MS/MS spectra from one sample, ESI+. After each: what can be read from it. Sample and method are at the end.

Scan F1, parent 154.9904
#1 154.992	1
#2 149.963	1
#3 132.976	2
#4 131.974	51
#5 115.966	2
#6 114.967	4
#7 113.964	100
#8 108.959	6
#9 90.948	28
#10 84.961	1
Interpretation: Likely inorganic or metal-containing ion. Estimated probability 0.80. tR 4.6 min.

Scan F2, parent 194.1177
#1 194.117	100 C11H16NO2+ precursor
#2 172.978	1
#3 149.961	2
#4 141.970	1
#5 138.066	1
#6 137.060	2 C8H9O2+ (loss of C3H7N)
#7 136.047	4
#8 135.044	50 C8H7O2+ (loss of C3H9N)
#9 131.974	13
#10 131.951	1
#11 126.972	1
#12 125.964	1
#13 113.964	20
#14 111.969	2
#15 109.959	2
#16 107.049	3 C7H7O+ (loss of C4H9NO)
#17 90.948	1
#18 89.060	2
Interpretation: Ion formula probably C11H16NO2+. Estimated probability 0.85. tR 4.6 min.
Candidates for C11H16NO2 [M]+, with the chance of each: (4-carboxyphenyl)methyl-trimethylazanium, C[N+](C)(C)Cc1ccc(C(=O)O)cc1: 12%; other: 88%

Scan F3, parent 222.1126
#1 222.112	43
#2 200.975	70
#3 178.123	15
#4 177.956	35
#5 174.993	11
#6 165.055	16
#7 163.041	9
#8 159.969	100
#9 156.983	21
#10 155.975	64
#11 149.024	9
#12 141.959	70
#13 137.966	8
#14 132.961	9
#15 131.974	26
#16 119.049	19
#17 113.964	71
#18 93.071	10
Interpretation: Ion formula C12H16NO3+; adduct and structure open. A better scan would help confirm this. Much of the strong signal is not assigned to this ion. tR 4.6 min.

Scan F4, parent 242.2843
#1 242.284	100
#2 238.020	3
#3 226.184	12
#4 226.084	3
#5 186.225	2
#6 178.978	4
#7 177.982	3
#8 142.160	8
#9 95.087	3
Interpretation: Ion formula probably C16H36N+. A better scan would help confirm this. tR 4.7 min.

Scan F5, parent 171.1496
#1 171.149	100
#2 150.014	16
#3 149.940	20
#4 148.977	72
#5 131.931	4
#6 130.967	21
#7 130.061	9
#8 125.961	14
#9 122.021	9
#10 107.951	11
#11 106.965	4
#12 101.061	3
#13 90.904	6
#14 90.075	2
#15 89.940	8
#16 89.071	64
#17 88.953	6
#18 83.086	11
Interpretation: Ion formula C9H19N2O+; adduct and structure open. A better scan would help confirm this. tR 4.6 min.

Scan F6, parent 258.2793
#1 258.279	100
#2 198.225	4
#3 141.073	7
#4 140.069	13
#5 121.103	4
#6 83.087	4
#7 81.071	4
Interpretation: Ion formula probably C16H36NO+. A better scan would help confirm this. tR 4.6 min.

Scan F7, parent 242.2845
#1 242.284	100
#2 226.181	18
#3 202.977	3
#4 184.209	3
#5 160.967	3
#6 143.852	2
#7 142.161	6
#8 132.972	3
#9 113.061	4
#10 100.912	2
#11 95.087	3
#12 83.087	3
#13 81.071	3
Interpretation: Ion formula C16H36N+; adduct and structure open. A better scan would help confirm this. tR 4.6 min.

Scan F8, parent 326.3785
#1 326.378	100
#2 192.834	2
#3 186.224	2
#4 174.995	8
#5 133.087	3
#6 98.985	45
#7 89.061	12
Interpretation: Ion formula probably C22H48N+. A better scan would help confirm this. tR 4.7 min.

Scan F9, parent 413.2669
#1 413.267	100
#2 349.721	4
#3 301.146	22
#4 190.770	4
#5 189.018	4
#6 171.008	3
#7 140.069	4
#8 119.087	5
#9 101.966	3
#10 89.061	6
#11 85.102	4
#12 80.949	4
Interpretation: Ion formula C24H38NaO4+; adduct and structure open. tR 4.7 min.

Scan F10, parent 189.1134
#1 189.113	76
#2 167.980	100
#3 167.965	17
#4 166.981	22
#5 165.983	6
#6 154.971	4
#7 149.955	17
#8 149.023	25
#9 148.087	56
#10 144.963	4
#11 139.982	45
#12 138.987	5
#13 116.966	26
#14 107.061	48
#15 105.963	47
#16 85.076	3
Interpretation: Ion formula probably C10H13N4+. May be an in-source fragment. Much of the strong signal is not assigned to this ion. tR 4.6 min.

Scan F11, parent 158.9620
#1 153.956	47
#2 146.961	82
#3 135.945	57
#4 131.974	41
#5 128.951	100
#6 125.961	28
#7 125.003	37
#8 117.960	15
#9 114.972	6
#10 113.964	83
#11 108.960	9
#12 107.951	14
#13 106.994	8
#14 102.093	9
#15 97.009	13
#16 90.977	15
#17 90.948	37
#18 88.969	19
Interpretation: Likely inorganic or metal-containing ion. Estimated probability 0.80. tR 4.7 min.

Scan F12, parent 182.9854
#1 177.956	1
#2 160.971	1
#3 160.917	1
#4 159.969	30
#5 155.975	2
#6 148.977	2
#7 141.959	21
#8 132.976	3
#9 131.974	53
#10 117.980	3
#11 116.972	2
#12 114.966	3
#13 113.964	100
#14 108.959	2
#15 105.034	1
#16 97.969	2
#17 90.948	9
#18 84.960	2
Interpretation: Likely inorganic or metal-containing ion. Estimated probability 0.80. tR 4.7 min.

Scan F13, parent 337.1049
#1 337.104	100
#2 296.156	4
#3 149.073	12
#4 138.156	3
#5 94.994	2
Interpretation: Ion formula C18H18NaO5+; adduct and structure open. Another ion of the same compound would help confirm this. tR 4.7 min.

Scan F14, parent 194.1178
#1 194.118	100 C11H16NO2+ precursor
#2 172.977	1
#3 167.972	1
#4 166.086	1
#5 149.962	2
#6 138.066	1
#7 136.047	5
#8 135.044	45 C8H7O2+ (loss of C3H9N)
#9 133.086	1
#10 131.974	13
#11 126.972	1
#12 119.951	1
#13 113.964	20
#14 111.969	1
#15 109.959	2
#16 107.049	3 C7H7O+ (loss of C4H9NO)
#17 90.948	1
#18 89.060	2
Interpretation: Ion formula probably C11H16NO2+. Estimated probability 0.85. tR 4.7 min.
Candidates for C11H16NO2 [M]+, with the chance of each: (4-carboxyphenyl)methyl-trimethylazanium, C[N+](C)(C)Cc1ccc(C(=O)O)cc1: 12%; other: 88%

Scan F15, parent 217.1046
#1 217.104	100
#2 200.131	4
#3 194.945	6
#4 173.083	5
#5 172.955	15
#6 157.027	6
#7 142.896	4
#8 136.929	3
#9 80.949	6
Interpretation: Likely inorganic or metal-containing ion. Estimated probability 0.80. tR 4.7 min.

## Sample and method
Listed for the study as a whole: Homo sapiens, environmental samples
Acquired on: Orbitrap (Q-Exactive)
Preparation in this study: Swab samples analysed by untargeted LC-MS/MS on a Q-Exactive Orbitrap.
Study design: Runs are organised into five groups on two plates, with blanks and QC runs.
Material: swab
